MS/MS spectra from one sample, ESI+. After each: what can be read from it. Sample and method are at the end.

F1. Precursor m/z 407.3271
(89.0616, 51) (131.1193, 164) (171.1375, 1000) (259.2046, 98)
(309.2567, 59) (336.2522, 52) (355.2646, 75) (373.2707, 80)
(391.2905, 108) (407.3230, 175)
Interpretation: Best ion formula, uncertain: C24H43N2O3+. (p = 0.54). Retention 5.0 min.
Fragment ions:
- 171.1375 C10H19O2+
- 259.2046 C18H27O+
- 309.2567 C23H33+ (loss of CH10N2O3)
- 336.2522 C20H34NO3+ (loss of C4H9N)
- 407.3230 C24H43N2O3+ precursor

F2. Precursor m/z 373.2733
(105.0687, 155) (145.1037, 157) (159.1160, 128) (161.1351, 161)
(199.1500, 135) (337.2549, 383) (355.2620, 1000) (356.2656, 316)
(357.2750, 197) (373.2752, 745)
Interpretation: The ion is C24H37O3+. Retention 5.1 min.

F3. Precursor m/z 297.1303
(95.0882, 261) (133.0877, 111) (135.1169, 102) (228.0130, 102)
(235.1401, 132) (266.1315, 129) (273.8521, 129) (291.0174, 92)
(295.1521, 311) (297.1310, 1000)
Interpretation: The ion is C13H22NaO6+. A better scan would help confirm this. Retention 4.4 min.

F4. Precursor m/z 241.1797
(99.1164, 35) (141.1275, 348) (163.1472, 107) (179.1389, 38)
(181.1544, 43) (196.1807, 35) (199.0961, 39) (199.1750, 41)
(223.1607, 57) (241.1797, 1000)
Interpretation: Best ion formula, uncertain: C14H25O3+. (p = 0.76). Retention 5.0 min.
Fragment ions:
- 99.1164 C7H15+
- 141.1275 C9H17O+
- 163.1472 C12H19+ (loss of C2H6O3)
- 241.1797 C14H25O3+ precursor

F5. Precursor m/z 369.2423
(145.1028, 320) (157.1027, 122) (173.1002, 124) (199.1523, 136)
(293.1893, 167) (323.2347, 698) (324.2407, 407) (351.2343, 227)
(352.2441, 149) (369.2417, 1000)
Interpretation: Best ion formula, uncertain: C24H33O3+. Retention 4.9 min.

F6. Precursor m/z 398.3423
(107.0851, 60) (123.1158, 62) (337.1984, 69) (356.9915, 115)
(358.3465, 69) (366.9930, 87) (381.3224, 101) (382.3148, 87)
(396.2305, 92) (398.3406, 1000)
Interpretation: The ion is C27H44NO+. A better scan would help confirm this. Retention 4.7 min.

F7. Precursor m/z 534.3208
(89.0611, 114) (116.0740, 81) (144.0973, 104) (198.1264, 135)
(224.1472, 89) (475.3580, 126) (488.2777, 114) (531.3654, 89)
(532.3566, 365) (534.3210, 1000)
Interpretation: Mass differences fit C2H6O to 488.2777. No confident formula. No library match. Retention 4.4 min.

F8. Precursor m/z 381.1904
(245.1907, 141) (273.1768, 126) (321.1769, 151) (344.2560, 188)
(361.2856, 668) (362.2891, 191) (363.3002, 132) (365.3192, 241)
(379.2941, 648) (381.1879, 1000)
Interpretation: Best ion formula, uncertain: C20H29O7+. A better scan would help confirm this. Some main peaks are unassigned, so the spectrum may be mixed. Retention 4.8 min.

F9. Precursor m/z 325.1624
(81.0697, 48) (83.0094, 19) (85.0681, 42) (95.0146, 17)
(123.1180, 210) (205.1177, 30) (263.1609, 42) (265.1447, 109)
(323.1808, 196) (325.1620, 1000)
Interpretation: Best ion formula, uncertain: C15H26NaO6+. A better scan would help confirm this. Retention 5.1 min.

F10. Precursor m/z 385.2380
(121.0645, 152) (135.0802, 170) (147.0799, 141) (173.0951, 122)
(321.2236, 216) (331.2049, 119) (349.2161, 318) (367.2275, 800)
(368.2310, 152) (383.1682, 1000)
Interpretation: Ion C24H33O4+, likely [M+H]+ of C24H32O4; structure open. Retention 4.7 min.

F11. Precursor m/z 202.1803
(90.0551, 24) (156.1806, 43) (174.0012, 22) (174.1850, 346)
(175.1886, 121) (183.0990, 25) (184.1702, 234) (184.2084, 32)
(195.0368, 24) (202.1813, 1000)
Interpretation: Mass differences fit H2O to 184.1702, CO to 174.1850. Fragments with one fitting formula: 174.1850 C10H24NO+, 90.0551 C3H8NO2+. No confident formula. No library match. Retention 4.5 min.

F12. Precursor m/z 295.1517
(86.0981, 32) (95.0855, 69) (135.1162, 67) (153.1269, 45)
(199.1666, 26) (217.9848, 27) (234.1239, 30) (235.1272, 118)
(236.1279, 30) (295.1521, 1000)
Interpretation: Fragments with one fitting formula: 153.1269 C10H17O+, 135.1162 C10H15+, 95.0855 C7H11+. No confident formula. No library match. Retention 4.5 min.

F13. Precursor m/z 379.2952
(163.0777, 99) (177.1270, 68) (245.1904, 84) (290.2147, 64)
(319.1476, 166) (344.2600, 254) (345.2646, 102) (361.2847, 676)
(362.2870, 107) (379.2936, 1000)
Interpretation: Best ion formula, uncertain: C22H39N2O3+. (p = 0.52). Retention 4.7 min.
Fragment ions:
- 177.1270 C12H17O+
- 245.1904 C17H25O+
- 361.2847 C22H37N2O2+ (loss of H2O)
- 379.2936 C22H39N2O3+ precursor

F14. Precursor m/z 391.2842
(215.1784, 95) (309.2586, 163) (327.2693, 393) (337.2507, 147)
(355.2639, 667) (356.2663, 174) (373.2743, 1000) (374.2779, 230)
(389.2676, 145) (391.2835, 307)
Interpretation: The ion is C24H39O4+. Possibly formed in the source. Retention 5.0 min.

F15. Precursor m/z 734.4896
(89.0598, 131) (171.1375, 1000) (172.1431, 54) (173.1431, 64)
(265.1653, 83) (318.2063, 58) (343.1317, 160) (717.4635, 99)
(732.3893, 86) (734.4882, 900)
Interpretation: [M+NH4]+ of C34H68O15; best candidate, uncertain: CCCCCCCC(=O)OCCOCCOCCOCCOCCOCCOCCOCCOCCOCCOCCOCCOCCO. Likely class: Fatty Acyls. A better scan would help confirm this. (p = 0.69). Retention 5.1 min.
Fragment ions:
- 89.0598 C4H9O2+
- 171.1375 C10H19O2+
- 318.2063 C19H28NO3+
- 717.4635 C34H69O15+ (loss of NH3)
- 734.4882 C34H72NO15+ precursor
Candidates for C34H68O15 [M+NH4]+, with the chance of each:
- CCCCCCCC(=O)OCCOCCOCCOCCOCCOCCOCCOCCOCCOCCOCCOCCOCCO (0.69)
- CCCCC(CC)C(=O)OCCOCCOCCOCCOCCOCCOCCOCCOCCOCCOCCOCCOCCO (0.03)
- other (0.28)

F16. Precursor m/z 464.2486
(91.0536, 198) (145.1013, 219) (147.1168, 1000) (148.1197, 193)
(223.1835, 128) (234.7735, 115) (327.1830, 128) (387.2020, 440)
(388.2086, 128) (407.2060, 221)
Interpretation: Ion C21H38NO10+, likely [M+NH4]+ of C21H34O10; structure open. A better scan would help confirm this. (p = 0.86). Retention 5.0 min.
Fragment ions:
- 91.0536 C7H7+
- 145.1013 C11H13+
- 147.1168 C11H15+
- 327.1830 C20H25NO3+•
- 388.2086 C19H32O8+•

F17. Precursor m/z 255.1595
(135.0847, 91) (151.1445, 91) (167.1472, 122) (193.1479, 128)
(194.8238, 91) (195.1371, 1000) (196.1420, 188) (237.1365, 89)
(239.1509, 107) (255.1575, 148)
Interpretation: Ion C14H23O4+, likely [M+H]+ of C14H22O4; structure open. A better scan would help confirm this. (p = 0.74). Retention 4.6 min.
Fragment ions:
- 195.1371 C12H19O2+ (loss of C2H4O2)
- 255.1575 C14H23O4+ precursor

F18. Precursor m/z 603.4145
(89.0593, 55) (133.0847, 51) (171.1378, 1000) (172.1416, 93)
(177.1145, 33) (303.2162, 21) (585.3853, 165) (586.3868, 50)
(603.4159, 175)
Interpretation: Fragments with one fitting formula: 171.1378 C10H19O2+, 89.0593 C4H9O2+. No confident formula. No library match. Retention 5.1 min.

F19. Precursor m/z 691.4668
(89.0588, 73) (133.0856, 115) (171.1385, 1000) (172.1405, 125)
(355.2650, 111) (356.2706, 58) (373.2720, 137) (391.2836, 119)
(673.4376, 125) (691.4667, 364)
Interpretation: Best ion formula, uncertain: C32H68NO14+. The selected precursor is its M+1 isotope peak. (p = 0.71). Retention 5.1 min.

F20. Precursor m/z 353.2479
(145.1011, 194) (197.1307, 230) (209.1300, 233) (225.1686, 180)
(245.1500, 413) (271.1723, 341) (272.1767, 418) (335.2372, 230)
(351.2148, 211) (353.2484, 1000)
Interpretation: Best ion formula, uncertain: C24H33O2+. Possibly formed in the source. Retention 4.5 min.

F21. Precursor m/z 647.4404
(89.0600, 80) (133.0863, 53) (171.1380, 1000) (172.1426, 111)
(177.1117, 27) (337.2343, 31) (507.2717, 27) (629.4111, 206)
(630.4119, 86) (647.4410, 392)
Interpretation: Fragments with one fitting formula: 171.1380 C10H19O2+, 89.0600 C4H9O2+. No confident formula. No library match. Retention 5.1 min.

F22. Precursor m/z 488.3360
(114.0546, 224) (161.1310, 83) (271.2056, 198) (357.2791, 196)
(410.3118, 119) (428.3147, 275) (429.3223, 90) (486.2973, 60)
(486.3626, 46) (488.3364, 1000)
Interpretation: The ion is C29H46NO5+. A better scan would help confirm this. (p = 0.95). Retention 4.6 min.
Fragment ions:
- 114.0546 C5H8NO2+
- 271.2056 C19H27O+
- 357.2791 C24H37O2+
- 428.3147 C27H42NO3+ (loss of C2H4O2)
- 429.3223 C27H43NO3+•
- 488.3364 C29H46NO5+ precursor

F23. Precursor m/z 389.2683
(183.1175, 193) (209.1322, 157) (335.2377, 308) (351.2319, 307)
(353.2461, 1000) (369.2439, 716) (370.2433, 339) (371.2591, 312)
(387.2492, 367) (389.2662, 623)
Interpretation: The ion is C24H37O4+. A better scan would help confirm this. Retention 4.5 min.

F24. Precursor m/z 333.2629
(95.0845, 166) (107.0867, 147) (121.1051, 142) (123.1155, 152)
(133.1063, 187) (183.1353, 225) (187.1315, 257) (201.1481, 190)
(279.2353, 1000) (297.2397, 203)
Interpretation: The ion is C18H37O5+. A better scan would help confirm this. Retention 4.9 min.

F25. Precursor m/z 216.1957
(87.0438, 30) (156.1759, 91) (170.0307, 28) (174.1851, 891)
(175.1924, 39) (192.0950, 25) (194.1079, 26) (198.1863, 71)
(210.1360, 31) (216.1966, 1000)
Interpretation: Ion C12H26NO2+, likely [M+H]+ of C12H25NO2; structure open. A better scan would help confirm this. (p = 0.92). Retention 4.6 min.
Fragment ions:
- 174.1851 C10H24NO+ (loss of C2H2O)
- 216.1966 C12H26NO2+ precursor
Candidates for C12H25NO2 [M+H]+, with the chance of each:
- CC(=O)NCCCCCCCCCCO (in silico) (0.13)
- CCCCCCCCN(CCO)C(C)=O (in silico) (0.04)
- other (0.83)

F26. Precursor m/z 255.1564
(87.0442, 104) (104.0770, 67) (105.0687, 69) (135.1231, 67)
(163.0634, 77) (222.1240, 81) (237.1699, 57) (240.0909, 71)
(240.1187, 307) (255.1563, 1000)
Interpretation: Best ion formula, uncertain: C12H24NaO4+. A better scan would help confirm this. Retention 4.9 min.

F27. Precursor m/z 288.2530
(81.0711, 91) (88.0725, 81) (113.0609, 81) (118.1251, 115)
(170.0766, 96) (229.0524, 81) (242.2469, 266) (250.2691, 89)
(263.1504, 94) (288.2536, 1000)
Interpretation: The ion is C16H34NO3+. A better scan would help confirm this. Retention 4.9 min.

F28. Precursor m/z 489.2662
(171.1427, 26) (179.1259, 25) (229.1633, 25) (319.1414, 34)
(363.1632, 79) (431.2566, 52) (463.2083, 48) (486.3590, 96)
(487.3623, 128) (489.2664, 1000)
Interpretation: Best ion formula, uncertain: C22H42NaO10+. A better scan would help confirm this. Retention 5.1 min.

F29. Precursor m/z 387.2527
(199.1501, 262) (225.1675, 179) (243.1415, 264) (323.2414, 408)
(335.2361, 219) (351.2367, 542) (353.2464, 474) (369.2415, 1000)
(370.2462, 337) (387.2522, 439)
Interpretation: Ion C24H35O4+, likely [M+H]+ of C24H34O4; structure open. Retention 4.5 min.

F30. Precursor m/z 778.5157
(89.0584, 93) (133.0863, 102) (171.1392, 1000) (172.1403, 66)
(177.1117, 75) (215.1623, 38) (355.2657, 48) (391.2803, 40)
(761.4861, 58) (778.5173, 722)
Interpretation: Best ion formula, uncertain: C36H76NO16+. This ion alone may not settle the call. Retention 5.1 min.

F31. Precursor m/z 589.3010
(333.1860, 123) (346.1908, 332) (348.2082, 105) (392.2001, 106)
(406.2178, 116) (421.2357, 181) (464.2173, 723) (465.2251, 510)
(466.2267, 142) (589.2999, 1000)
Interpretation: Best ion formula, uncertain: C33H41N4O6+. Likely class: Tetrapyrroles and derivatives. (p = 0.88). Retention 4.4 min.
Fragment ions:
- 346.1908 C22H24N3O+
- 348.2082 C24H28O2+•
- 392.2001 C28H26NO+
- 421.2357 C27H33O4+
- 464.2173 C26H30N3O5+
- 589.2999 C33H41N4O6+ precursor
Candidates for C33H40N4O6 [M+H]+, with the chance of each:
- CC=C1C(=CC2=NC(=Cc3[nH]c(CC4NC(=O)C(CC)=C4C)c(C)c3CCC(=O)O)C(CCC(=O)O)=C2C)NC(=O)C1C (in silico) (0.10)
- other (0.90)

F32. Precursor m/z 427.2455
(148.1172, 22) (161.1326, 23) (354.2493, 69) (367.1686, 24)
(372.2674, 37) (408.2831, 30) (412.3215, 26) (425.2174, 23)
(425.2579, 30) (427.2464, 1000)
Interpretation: The ion is C24H36NaO5+. This ion alone may not settle the call. Retention 4.5 min.

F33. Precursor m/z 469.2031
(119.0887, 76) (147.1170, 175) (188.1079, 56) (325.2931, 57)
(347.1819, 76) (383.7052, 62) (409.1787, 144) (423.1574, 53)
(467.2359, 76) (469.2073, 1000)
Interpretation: Fragments with one fitting formula: 147.1170 C11H15+. No confident formula. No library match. Retention 5.0 min.

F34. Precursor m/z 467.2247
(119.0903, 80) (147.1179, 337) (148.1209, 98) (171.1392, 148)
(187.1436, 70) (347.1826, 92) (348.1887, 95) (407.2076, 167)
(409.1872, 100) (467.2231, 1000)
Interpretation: Best ion formula, uncertain: C22H36NaO9+. A better scan would help confirm this. Retention 5.0 min.

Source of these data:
Species: Homo sapiens
MS platform: maXis impact HD
This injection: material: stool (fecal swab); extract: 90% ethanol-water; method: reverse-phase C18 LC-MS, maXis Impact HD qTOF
Study: American Gut Phase 1 - Metabolomics
Tags: human, stool, fecal, metabolome
